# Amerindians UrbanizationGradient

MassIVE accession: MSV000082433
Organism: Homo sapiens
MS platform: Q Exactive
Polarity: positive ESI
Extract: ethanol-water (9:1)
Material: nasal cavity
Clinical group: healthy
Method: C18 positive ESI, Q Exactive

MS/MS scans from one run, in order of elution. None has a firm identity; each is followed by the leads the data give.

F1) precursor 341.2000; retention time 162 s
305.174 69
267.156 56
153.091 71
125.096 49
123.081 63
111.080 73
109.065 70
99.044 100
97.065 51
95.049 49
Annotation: No formula scored well. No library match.

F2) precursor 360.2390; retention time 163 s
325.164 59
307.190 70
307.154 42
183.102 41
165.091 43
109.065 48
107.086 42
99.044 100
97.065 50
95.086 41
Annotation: Likely formula C18H30O6 ([M+NH4]+, ion C18H34NO6+). (p = 0.81).
Peaks:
95.086 C7H11+
97.065 C6H9O+
99.044 C5H7O2+
107.086 C8H11+
109.065 C7H9O+
165.091 C10H13O2+
183.102 C10H15O3+
307.190 C18H27O4+ (2 H2O + NH3 lost)

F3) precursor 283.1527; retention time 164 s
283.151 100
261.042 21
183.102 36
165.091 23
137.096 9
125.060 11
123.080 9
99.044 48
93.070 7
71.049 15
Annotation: Losses from the precursor: C6H10O4 to 137.096. Ranked ion formulas (unconfirmed): C15H23O5+ (93% of fragment height). Assuming C15H23O5+: peaks explained: 183.102 C10H15O3+, 165.091 C10H13O2+, 137.096 C9H13O+, 125.060 C7H9O2+, 99.044 C5H7O2+, 93.070 C7H9+, 71.049 C4H7O+. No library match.

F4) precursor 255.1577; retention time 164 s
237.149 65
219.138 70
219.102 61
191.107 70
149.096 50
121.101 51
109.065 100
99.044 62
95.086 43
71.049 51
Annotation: Ion formula probably C14H23O4+. (p = 0.83).
Peaks:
71.049 C4H7O+
95.086 C7H11+
99.044 C5H7O2+
109.065 C7H9O+
149.096 C10H13O+
191.107 C12H15O2+ (C2H8O2 lost)
219.138 C14H19O2+ (2 H2O lost)
237.149 C14H21O3+ (H2O lost)
Chance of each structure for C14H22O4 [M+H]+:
CC1CCC2C(C)OC3OC4(C)CCC1C32OO4 31%
C=C1C(=O)OC(CCCCCCCC)C1C(=O)O 3%
none of these 66%

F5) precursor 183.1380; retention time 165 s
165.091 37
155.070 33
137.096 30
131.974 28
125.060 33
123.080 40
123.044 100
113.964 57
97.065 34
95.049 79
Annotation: Likely formula C11H18O2 ([M+H]+, ion C11H19O2+). (p = 0.76).
Peaks:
95.049 C6H7O+ (C5H12O lost)
97.065 C6H9O+ (C5H10O lost)
125.060 C7H9O2+ (C4H10 lost)
137.096 C9H13O+ (C2H6O lost)

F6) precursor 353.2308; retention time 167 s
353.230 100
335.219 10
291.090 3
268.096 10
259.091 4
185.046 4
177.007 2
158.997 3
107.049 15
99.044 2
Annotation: Likely formula C18H34O5 ([M+Na]+, ion C18H34NaO5+). This scan alone may not settle the call. (p = 0.87).
Peaks:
99.044 C5H7O2+
107.049 C7H7O+
335.219 C18H32NaO4+ (H2O lost)
353.230 C18H34NaO5+ (precursor)

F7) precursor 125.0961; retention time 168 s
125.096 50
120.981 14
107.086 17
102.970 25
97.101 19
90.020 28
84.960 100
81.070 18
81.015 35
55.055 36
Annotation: Composition C8H13O+; not identified further. Much of the strong signal is not assigned to this ion.

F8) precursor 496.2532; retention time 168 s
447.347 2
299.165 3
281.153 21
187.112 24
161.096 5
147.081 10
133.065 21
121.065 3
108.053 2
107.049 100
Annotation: Tentatively OCC1OC(OC(CCc2ccc(O)cc2)CC(O)CCc2ccc(O)cc2)C(O)C(O)C1O or a related isomer (C25H34O9, [M+NH4]+). (p = 0.52).
Peaks:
107.049 C7H7O+
133.065 C9H9O+
147.081 C10H11O+
161.096 C11H13O+
187.112 C13H15O+
Chance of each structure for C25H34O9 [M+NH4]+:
OCC1OC(OC(CCc2ccc(O)cc2)CC(O)CCc2ccc(O)cc2)C(O)C(O)C1O 52%
OCC1OC(OC(CCc2ccc(O)cc2)C(O)CCCc2ccc(O)cc2)C(O)C(O)C1O 6%
none of these 42%
